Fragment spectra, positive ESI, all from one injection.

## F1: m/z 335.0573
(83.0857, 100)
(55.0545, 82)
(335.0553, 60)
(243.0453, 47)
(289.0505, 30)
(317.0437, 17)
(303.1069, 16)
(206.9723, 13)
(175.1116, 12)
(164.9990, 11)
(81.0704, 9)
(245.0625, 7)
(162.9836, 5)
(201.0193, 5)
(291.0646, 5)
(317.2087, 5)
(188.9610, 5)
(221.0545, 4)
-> Mass differences fit CH2O2 to 289.0505. By mass alone: 83.0857 C6H11+, 81.0704 C6H9+, 55.0545 C4H7+. Ranked ion formulas (unconfirmed): C14H16NaO6S+ (89% of fragment height). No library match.

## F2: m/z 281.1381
(83.0856, 100) "C6H11+"
(55.0546, 82) "C4H7+"
(129.0906, 16) "C7H13O2+"
(135.0435, 15) "C8H7O2+"
(57.0708, 4)
(71.0499, 3)
(263.1256, 3)
(73.0643, 3)
-> Tentatively 3-(4-carboxy-4-methylpentoxy)-4-methylbenzoic acid, Cc1ccc(C(=O)O)cc1OCCCC(C)(C)C(=O)O (C15H20O5, [M+H]+). Estimated probability 0.68.
Structure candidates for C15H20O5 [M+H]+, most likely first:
0.68 3-(4-carboxy-4-methylpentoxy)-4-methylbenzoic acid, Cc1ccc(C(=O)O)cc1OCCCC(C)(C)C(=O)O
0.32 something else

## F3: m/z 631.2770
(631.2740, 100) "C34H39N4O8+ (precursor)"
(599.2493, 48) "C33H35N4O7+"
(531.2610, 35) "C30H35N4O5+"
(327.1288, 19) "C13H19N4O6+"
(613.2642, 18) "C34H37N4O7+"
(499.2321, 16)
(345.1433, 16) "C18H21N2O5+"
(600.2476, 11)
(110.0713, 11) "C5H8N3+"
(191.1180, 9) "C11H15N2O+"
(102.0534, 9)
(299.1358, 8)
(585.1021, 8)
(207.0964, 8) "C7H15N2O5+"
(610.8492, 8)
(171.1104, 8)
(285.1189, 7) "C11H17N4O5+"
(70.0647, 6) "C4H8N+"
-> Tentative composition C34H39N4O8+. Estimated probability 0.53.

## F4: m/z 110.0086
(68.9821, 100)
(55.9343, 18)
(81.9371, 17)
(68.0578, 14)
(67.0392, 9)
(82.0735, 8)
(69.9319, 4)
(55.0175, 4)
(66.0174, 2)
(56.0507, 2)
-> Reads as inorganic or metal-containing ion. Estimated probability 0.80.

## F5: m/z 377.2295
(377.2295, 100) "C20H34NaO5+ (precursor)"
(359.2180, 95) "C20H32NaO4+"
(221.0435, 13)
(86.0623, 12)
(81.0691, 12) "C6H9+"
(132.0945, 11)
(125.0767, 10)
(279.1047, 9)
(123.0816, 8)
(105.0659, 8)
(88.0384, 8)
(340.8044, 7)
(331.0237, 7)
(189.0514, 6) "C9H10NaO3+"
(304.1843, 6)
(302.9543, 6)
(251.1150, 6)
(207.0284, 6)
-> Tentative composition C20H34NaO5+. Estimated probability 0.85.

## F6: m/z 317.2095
(317.2052, 100) "C18H30NaO3+ (precursor)"
(94.0299, 80)
(93.0707, 76) "C7H9+"
(299.2014, 70)
(44.0507, 69)
(243.2094, 67)
(211.1491, 61) "C16H19+"
(69.0689, 58) "C5H9+"
(175.1080, 52) "C10H16NaO+"
(281.1881, 52)
(253.1895, 51)
(271.2006, 49) "C17H28NaO+"
(105.0699, 46) "C8H9+"
(51.0241, 45) "C4H3+"
(265.0699, 45)
(187.1471, 43) "C14H19+"
(215.1413, 41)
(43.0559, 41)
-> C18H30NaO3+; most likely C18H30O3 as [M+Na]+. No structure assigned. Another ion of the same compound would help confirm this. Estimated probability 0.74.

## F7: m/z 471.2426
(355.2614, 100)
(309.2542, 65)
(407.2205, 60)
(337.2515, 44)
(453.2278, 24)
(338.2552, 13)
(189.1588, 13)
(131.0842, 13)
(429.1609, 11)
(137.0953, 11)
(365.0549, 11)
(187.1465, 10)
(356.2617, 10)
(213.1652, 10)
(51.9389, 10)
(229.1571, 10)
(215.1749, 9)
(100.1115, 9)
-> Tentative composition C24H39O7S+. A better scan would help confirm this. Some main peaks are unassigned, so the spectrum may be mixed.

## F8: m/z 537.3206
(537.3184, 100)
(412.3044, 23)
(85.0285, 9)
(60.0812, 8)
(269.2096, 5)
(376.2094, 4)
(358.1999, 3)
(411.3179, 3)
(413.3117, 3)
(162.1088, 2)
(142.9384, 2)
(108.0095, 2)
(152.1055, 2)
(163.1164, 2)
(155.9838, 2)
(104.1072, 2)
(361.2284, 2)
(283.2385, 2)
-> By mass alone: 104.1072 C5H14NO+, 85.0285 C4H5O2+, 60.0812 C3H10N+. No formula scored well. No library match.

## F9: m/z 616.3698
(616.3675, 100) "C31H54NO11+ (precursor)"
(440.3358, 60) "C25H46NO5+"
(335.0558, 6)
(336.0614, 6)
(337.0597, 5)
(85.0280, 5) "C4H5O2+"
(60.0806, 4) "C3H10N+"
(441.3361, 4) "C29H45O3+"
(109.1011, 3) "C8H13+"
(95.0855, 3) "C7H11+"
(363.2555, 3)
(115.0372, 2)
(129.0996, 2)
(140.0827, 2)
(113.0241, 2)
(67.0537, 2)
(149.1300, 2)
(537.9572, 2)
-> Tentative composition C31H54NO11+. Estimated probability 0.55.

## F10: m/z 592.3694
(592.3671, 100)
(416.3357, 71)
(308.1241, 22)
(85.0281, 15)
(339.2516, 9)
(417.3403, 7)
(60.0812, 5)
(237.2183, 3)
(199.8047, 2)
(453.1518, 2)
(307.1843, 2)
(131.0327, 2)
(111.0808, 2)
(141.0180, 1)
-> Mass differences fit C6H8O6 to 416.3357. By mass alone: 85.0281 C4H5O2+, 60.0812 C3H10N+. No formula scored well. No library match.

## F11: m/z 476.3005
(76.0394, 100) "C2H6NO2+"
(440.2797, 30) "C27H38NO4+"
(383.2558, 26) "C25H35O3+"
(85.0646, 26) "C5H9O+"
(412.2805, 24)
(319.2390, 17) "C24H31+"
(365.2473, 16) "C25H33O2+"
(347.2343, 16) "C25H31O+"
(337.2507, 13) "C24H33O+"
(131.0858, 12) "C10H11+"
(476.2945, 12) "C27H42NO6+ (precursor)"
(458.2861, 11) "C27H40NO5+"
(81.0698, 9) "C6H9+"
(199.1477, 8) "C15H19+"
(135.1165, 8) "C10H15+"
(318.0965, 8)
(401.2674, 7) "C25H37O4+"
(238.1422, 7) "C13H20NO3+"
-> C27H42NO6+; most likely C27H41NO6 as [M+H]+. No structure assigned. Estimated probability 0.82.

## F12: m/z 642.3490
(430.2927, 100) "C26H40NO4+"
(412.2840, 23) "C26H38NO3+"
(448.3039, 23) "C26H42NO5+"
(400.2788, 13)
(337.2493, 12) "C24H33O+"
(431.2953, 8)
(466.3153, 8) "C26H44NO6+"
(413.2854, 4)
(76.0403, 3)
(449.3018, 3)
(187.1436, 3)
(355.2630, 2)
(356.2593, 2)
(241.1565, 2)
(213.1615, 2)
-> Tentatively CC(CCC(=O)NCC(=O)O)C1CCC2C3C(O)CC4CC(OC5OC(C(=O)O)C(O)C(O)C5O)CCC4(C)C3CC(O)C12C or a related isomer (C32H51NO12, [M+H]+). Likely class: Steroids and steroid derivatives. Estimated probability 0.52.
Structure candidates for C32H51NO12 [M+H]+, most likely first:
0.18 CC(CCC(=O)NCC(=O)O)C1CCC2C3C(O)CC4CC(OC5OC(C(=O)O)C(O)C(O)C5O)CCC4(C)C3CC(O)C12C
0.08 CC(CCC(=O)NCC(=O)O)C1CCC2C3CCC4CC(OC5OC(C(=O)O)C(O)C(O)C5O)CC(O)C4(C)C3CC(O)C12C
0.03 CC(CCC(=O)NCC(=O)O)C1CCC2C3C(O)C(OC4OC(C(=O)O)C(O)C(O)C4O)C4CC(O)CCC4(C)C3CCC12C (in silico)
0.71 something else

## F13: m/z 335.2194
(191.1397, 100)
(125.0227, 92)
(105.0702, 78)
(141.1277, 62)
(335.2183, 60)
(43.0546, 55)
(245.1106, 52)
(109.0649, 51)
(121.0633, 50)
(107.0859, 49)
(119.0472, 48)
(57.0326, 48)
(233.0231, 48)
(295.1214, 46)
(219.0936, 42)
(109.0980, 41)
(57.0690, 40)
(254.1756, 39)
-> Tentative composition C20H31O4+. The call may need more than this one scan. Some main peaks are unassigned, so the spectrum may be mixed.

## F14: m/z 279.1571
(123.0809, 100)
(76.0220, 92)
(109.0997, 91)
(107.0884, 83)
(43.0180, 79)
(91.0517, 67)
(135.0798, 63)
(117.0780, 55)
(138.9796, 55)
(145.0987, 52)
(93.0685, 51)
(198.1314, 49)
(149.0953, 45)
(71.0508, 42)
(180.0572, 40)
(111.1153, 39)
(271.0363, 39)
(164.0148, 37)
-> By mass alone: 123.0809 C8H11O+, 111.1153 C8H15+, 43.0180 C2H3O+. No formula scored well. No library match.

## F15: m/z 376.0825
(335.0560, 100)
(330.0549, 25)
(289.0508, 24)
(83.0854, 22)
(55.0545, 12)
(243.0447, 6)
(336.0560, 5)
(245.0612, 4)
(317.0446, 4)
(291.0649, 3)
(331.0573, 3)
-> By mass alone: 83.0854 C6H11+, 55.0545 C4H7+. Ranked ion formulas (unconfirmed): C16H19NNaO6S+ (88% of fragment height). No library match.

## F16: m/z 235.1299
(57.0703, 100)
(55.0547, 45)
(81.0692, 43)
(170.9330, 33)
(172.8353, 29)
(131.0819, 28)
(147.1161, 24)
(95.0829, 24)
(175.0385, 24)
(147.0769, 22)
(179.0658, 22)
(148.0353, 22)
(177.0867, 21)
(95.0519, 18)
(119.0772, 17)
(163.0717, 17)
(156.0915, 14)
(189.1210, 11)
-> Mass differences fit C4H8 to 179.0658. By mass alone: 57.0703 C4H9+, 55.0547 C4H7+. Ranked ion formulas (unconfirmed): C9H19N2O5+ (52% of fragment height). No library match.

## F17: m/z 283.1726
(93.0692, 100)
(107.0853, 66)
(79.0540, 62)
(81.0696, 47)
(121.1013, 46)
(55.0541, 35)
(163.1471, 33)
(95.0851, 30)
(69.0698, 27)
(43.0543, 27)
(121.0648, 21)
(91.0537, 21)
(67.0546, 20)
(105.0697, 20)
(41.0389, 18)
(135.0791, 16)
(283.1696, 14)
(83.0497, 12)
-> Ranked ion formulas (unconfirmed): C16H27O2S+ (100% of fragment height). Under C16H27O2S+: main product ions: 163.1471 C12H19+, 135.0791 C9H11O+, 121.1013 C9H13+, 121.0648 C8H9O+, 107.0853 C8H11+, 105.0697 C8H9+, 95.0851 C7H11+, 93.0692 C7H9+, 91.0537 C7H7+, 83.0497 C5H7O+, 81.0696 C6H9+, 79.0540 C6H7+, 69.0698 C5H9+, 67.0546 C5H7+, 55.0541 C4H7+, 43.0543 C3H7+, 41.0389 C3H5+. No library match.

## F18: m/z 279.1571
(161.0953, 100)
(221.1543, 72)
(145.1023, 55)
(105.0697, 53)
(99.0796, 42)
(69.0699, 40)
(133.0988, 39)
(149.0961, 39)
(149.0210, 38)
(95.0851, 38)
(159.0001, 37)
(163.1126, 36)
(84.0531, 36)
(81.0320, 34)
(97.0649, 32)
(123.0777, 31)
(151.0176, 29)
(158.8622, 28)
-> Tentative composition C16H23O4+. The call may need more than this one scan.

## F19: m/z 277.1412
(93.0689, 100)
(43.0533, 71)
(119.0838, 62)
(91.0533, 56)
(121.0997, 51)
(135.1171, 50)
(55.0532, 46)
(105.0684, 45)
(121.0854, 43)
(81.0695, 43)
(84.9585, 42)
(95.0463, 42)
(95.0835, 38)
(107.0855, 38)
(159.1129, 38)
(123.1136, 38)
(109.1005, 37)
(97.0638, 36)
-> Tentative composition C16H21O4+. The call may need more than this one scan.

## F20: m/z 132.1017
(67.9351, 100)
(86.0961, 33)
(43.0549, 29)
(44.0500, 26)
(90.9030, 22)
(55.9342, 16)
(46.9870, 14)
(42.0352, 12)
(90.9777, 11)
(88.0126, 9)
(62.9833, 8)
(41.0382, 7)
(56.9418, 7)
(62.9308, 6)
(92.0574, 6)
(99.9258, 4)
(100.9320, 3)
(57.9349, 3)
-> Tentative composition C6H14NO2+. The call may need more than this one scan. Some main peaks are unassigned, so the spectrum may be mixed.

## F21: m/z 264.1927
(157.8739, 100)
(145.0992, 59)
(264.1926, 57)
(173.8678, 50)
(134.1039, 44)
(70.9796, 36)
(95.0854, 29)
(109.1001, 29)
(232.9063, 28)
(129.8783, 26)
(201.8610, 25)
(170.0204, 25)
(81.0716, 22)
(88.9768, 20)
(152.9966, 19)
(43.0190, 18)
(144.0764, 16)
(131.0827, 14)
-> By mass alone: 95.0854 C7H11+. No formula scored well. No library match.

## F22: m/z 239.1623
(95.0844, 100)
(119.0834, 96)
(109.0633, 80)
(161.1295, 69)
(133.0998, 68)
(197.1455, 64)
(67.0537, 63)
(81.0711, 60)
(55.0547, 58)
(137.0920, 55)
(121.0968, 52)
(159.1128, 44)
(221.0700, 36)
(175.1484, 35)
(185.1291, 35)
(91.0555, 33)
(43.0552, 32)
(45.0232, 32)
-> Mass differences fit 3 H2O to 185.1291. By mass alone: 67.0537 C5H7+, 55.0547 C4H7+, 43.0552 C3H7+. No formula scored well. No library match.

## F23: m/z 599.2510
(599.2479, 100) "C33H35N4O7+ (precursor)"
(581.2367, 22) "C33H33N4O6+"
(313.1161, 20) "C17H17N2O4+"
(297.1205, 9)
(327.1321, 8) "C18H19N2O4+"
(299.1375, 6) "C17H19N2O3+"
(526.2242, 5) "C32H32NO6+"
(287.1388, 5) "C16H19N2O3+"
(582.2340, 5)
(285.1196, 3) "C11H17N4O5+"
(501.2406, 3) "C30H33N2O5+"
(74.0957, 2) "C4H12N+"
(269.1284, 2) "C16H17N2O2+"
(555.2620, 2) "C32H35N4O5+"
(547.0175, 2)
(326.1202, 2)
(246.1104, 2)
(270.1065, 2) "C11H16N3O5+"
-> Tentative composition C33H35N4O7+. Estimated probability 0.63.

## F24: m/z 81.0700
(41.0396, 100) "C3H5+"
(62.9624, 69)
(53.0394, 50) "C4H5+"
(81.0692, 29) "C6H9+ (precursor)"
(79.0547, 25)
(46.9691, 17)
(77.0385, 13)
(54.0424, 11)
(55.0542, 11) "C4H7+"
-> Tentative composition C6H9+. Estimated probability 0.73.

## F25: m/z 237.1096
(195.1006, 100) "C11H15O3+"
(153.0535, 42) "C8H9O3+"
(139.0378, 20) "C7H7O3+"
(135.0443, 14) "C8H7O2+"
(81.0695, 13) "C6H9+"
(57.0707, 11) "C4H9+"
(93.0692, 9) "C7H9+"
(85.0643, 9) "C5H9O+"
(149.0927, 9)
(181.1195, 8)
(135.1175, 7) "C10H15+"
(139.0734, 7)
(111.0457, 6)
(43.0549, 6) "C3H7+"
(191.1046, 6)
(71.0487, 6) "C4H7O+"
(55.0547, 5) "C4H7+"
(55.0187, 4) "C3H3O+"
-> C13H17O4+; most likely C13H16O4 as [M+H]+. No structure assigned. Estimated probability 0.82.

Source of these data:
Source: Homo sapiens
MS platform: 6545 Q-TOF LC/MS
Study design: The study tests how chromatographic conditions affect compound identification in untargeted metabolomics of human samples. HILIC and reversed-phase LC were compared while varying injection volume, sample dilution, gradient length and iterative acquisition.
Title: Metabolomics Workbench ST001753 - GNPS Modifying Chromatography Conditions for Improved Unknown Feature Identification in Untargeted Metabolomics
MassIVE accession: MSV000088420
